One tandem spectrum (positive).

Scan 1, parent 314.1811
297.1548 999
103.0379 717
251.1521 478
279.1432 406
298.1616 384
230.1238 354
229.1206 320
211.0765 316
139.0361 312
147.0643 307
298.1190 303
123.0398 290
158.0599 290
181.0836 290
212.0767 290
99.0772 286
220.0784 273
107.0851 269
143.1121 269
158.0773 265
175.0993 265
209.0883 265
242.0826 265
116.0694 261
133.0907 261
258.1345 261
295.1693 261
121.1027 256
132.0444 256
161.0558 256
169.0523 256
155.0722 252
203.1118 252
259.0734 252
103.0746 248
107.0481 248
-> Tentative composition C12H28NO8+. The call may need more than this one scan. Retention 2.6 min.

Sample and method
Listed for the study as a whole: Homo sapiens, environmental samples
Instrument: maXis
Preparation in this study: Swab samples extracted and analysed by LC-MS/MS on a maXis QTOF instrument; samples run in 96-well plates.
Material: house wall surface
Data set: Amazon skin and environmental samples
MassIVE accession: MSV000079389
